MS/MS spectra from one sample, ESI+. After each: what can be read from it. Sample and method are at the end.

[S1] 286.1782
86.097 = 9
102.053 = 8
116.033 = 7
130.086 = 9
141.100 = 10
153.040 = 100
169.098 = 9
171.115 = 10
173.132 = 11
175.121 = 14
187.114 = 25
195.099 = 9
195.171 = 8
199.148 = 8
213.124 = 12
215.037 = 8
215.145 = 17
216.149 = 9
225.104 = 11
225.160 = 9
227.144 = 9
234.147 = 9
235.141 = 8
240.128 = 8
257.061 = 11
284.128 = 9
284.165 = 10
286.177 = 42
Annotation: Ion formula probably C13H24N3O4+. A better scan would help confirm this. Much of the strong signal is not assigned to this ion. Observed at 89 s.

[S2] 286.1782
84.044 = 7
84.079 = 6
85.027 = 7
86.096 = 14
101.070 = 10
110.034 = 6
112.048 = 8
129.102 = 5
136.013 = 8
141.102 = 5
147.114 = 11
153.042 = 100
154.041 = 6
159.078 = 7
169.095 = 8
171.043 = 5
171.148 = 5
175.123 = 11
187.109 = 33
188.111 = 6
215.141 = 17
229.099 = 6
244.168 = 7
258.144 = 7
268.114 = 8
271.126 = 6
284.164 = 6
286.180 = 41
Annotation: Ion formula probably C13H24N3O4+. A better scan would help confirm this. Estimated probability 0.56. Observed at 91 s.
Peaks:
m/z 84.044 C4H6NO+
m/z 86.096 C5H12N+
m/z 129.102 C6H13N2O+
m/z 141.102 C7H13N2O+
m/z 147.114 C6H15N2O2+
m/z 153.042 C7H7NO3+•
m/z 175.123 C11H15N2+
m/z 215.141 C13H17N3+•
m/z 258.144 C11H20N3O4+
m/z 286.180 C13H24N3O4+ precursor
Chance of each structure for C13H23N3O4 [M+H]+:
Ala-Pro-Val, CC(N)C(=O)N1CCCC1C(=O)NC(C(=O)O)C(C)C: 0.35
none of these: 0.65

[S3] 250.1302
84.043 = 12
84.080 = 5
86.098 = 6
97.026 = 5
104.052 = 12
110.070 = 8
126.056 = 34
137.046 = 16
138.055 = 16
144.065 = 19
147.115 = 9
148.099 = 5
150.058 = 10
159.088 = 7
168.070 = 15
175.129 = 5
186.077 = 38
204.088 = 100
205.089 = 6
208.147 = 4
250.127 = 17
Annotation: The ion is C10H20NO6+. A better scan would help confirm this. Observed at 92 s.

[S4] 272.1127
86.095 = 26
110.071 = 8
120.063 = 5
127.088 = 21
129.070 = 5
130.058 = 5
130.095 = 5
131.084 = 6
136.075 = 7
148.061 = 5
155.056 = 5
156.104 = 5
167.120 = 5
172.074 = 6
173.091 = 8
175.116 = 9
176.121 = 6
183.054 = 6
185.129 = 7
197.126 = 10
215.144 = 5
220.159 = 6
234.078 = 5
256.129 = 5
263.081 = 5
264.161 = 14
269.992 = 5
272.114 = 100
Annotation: Low-mass fragments fit 110.071 C5H8N3+. No confident formula. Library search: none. Observed at 88 s.

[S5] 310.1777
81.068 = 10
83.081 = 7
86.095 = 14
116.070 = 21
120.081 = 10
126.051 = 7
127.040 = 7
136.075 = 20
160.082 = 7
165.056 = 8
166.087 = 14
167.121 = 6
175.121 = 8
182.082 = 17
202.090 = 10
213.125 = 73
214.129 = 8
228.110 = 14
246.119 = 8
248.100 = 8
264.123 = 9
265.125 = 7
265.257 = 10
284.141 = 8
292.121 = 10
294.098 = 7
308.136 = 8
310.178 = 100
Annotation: [M+H]+ of C15H23N3O4; a weak lead is Pro-Pro-Pro, O=C(O)C1CCCN1C(=O)C1CCCN1C(=O)C1CCCN1 or something close to it. A better scan would help confirm this. Estimated probability 0.68. Observed at 92 s.
Peaks:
m/z 116.070 C5H10NO2+
m/z 120.081 C8H10N+
m/z 127.040 C6H7O3+
m/z 136.075 C8H10NO+
m/z 166.087 C9H12NO2+
m/z 182.082 C9H12NO3+
m/z 213.125 C10H17N2O3+
m/z 228.110 C10H16N2O4+•
m/z 264.123 C14H18NO4+
m/z 310.178 C15H24N3O4+ precursor
Chance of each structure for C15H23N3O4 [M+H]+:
Pro-Pro-Pro, O=C(O)C1CCCN1C(=O)C1CCCN1C(=O)C1CCCN1: 0.68
none of these: 0.32

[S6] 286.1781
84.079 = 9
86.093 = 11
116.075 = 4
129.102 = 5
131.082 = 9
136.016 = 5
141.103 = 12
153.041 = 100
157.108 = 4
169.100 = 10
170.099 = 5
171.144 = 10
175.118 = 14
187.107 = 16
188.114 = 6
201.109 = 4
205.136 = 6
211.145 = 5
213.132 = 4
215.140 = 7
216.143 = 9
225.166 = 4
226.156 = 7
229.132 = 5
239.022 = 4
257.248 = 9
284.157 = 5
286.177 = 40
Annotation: Ion formula probably C13H24N3O4+. A better scan would help confirm this. Observed at 88 s.

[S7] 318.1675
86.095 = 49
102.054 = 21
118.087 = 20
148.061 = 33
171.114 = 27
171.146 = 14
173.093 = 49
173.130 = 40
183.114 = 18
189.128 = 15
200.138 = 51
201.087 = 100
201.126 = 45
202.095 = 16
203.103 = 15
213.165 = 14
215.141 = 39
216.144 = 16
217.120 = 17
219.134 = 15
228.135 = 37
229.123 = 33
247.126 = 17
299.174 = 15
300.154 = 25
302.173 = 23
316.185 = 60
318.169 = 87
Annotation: Ion formula probably C13H24N3O6+. Observed at 93 s.

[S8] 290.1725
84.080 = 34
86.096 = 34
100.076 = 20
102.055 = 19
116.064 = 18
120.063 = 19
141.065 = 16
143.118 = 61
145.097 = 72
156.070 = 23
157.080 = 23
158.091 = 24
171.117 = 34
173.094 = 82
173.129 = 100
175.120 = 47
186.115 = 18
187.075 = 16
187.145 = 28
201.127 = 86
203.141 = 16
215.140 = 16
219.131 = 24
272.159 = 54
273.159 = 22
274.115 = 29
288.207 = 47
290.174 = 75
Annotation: Mass differences fit C2H5NO2 to 215.140. Low-mass fragments fit 145.097 C6H13N2O2+, 141.065 C6H9N2O2+, 102.055 C4H8NO2+, 86.096 C5H12N+, 84.080 C5H10N+. No confident formula. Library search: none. Observed at 91 s.

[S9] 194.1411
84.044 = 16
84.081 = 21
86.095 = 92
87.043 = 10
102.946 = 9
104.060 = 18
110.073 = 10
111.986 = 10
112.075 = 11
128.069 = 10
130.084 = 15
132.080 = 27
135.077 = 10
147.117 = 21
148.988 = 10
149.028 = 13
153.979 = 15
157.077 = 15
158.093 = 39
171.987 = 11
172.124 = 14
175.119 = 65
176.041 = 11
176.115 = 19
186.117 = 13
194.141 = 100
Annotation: Low-mass fragments fit 147.117 C11H15+. No confident formula. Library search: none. Observed at 92 s.

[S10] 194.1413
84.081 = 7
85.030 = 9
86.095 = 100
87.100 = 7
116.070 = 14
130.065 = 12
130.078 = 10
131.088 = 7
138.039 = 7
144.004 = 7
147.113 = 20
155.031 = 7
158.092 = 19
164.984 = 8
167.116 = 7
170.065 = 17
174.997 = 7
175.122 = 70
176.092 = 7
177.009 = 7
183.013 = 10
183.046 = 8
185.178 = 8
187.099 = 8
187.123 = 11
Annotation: No confident formula. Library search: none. Observed at 93 s.

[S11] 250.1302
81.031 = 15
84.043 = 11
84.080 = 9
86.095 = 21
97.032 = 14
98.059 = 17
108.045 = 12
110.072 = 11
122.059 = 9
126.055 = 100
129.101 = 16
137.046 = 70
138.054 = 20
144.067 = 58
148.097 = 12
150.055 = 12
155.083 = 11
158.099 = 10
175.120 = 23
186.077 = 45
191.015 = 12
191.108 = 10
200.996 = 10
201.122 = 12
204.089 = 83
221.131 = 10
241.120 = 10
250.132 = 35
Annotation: The ion is C10H20NO6+. A better scan would help confirm this. Observed at 89 s.

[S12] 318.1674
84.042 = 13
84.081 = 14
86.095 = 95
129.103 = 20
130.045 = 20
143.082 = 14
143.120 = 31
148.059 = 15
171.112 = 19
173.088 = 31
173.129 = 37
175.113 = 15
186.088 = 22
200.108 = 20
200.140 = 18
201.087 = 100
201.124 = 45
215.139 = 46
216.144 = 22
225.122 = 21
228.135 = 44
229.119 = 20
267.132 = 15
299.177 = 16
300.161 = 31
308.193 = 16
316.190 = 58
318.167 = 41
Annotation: Ion formula probably C13H24N3O6+. Observed at 91 s.

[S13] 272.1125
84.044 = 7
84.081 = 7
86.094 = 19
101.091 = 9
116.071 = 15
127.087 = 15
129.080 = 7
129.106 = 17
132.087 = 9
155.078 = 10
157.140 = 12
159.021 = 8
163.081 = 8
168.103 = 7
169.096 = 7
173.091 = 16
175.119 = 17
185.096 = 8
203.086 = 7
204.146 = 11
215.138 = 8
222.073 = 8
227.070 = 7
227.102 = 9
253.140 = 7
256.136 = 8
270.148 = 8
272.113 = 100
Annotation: Ion formula probably C10H19NNaO6+. This ion alone may not settle the call. Observed at 87 s.

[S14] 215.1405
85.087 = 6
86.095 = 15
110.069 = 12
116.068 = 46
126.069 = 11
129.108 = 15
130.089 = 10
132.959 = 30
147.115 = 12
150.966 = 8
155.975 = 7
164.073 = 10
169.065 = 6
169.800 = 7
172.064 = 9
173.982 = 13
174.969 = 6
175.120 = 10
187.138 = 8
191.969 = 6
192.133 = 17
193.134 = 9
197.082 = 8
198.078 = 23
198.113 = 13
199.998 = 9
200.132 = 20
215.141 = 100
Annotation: Ion formula probably C10H19N2O3+. A better scan would help confirm this. Much of the strong signal is not assigned to this ion. Observed at 88 s.

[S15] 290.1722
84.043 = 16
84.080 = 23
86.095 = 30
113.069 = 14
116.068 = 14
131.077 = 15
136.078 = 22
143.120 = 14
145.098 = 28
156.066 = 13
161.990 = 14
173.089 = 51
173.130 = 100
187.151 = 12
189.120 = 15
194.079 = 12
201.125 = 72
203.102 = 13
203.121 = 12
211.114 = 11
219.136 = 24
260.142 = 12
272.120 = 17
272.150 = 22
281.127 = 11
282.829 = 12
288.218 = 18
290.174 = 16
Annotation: The ion is C12H24N3O5+. A better scan would help confirm this. Much of the strong signal is not assigned to this ion. Observed at 92 s.

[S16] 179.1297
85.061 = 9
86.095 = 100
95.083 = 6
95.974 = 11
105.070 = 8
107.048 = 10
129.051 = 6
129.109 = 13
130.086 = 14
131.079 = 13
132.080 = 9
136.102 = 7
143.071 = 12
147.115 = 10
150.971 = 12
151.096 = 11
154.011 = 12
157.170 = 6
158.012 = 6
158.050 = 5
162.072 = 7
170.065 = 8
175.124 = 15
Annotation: Low-mass fragments fit 105.070 C8H9+. No confident formula. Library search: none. Observed at 90 s.

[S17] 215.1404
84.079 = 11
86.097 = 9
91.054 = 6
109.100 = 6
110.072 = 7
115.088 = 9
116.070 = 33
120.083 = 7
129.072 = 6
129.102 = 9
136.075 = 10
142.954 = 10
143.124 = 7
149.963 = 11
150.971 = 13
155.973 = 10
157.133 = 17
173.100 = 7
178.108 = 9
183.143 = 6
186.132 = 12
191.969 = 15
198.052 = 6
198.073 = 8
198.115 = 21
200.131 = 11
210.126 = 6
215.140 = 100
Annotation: Ion formula probably C10H19N2O3+. Observed at 87 s.

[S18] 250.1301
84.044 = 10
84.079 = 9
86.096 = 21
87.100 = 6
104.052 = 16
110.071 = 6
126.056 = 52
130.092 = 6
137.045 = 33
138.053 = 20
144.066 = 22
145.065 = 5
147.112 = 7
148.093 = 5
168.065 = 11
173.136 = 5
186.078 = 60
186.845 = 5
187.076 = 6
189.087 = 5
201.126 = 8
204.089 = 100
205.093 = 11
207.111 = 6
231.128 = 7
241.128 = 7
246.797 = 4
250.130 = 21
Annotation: The ion is C10H20NO6+. A better scan would help confirm this. Observed at 91 s.

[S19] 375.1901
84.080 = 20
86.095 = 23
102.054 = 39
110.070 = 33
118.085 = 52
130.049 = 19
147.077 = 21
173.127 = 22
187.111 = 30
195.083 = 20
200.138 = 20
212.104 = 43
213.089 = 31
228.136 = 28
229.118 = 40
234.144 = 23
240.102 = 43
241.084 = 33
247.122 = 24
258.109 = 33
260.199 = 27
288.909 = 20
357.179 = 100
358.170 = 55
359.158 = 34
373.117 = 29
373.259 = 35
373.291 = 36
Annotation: Mass differences fit H2O to 357.179. Low-mass fragments fit 130.049 C5H8NO3+. No confident formula. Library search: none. Observed at 93 s.

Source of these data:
Organism or sample type: Mus musculus
Instrument: maXis
Preparation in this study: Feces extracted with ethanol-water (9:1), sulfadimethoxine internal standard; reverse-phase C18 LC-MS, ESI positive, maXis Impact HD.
Antibiotics: none
Health: obese no IgA
Method: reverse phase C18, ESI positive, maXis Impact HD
Time: 11 months
Extract: ethanol-water (9:1)
Genotype: Iga knockout
Treatment: high-fat diet
Material: feces
Strain: C57Bl/6
Study: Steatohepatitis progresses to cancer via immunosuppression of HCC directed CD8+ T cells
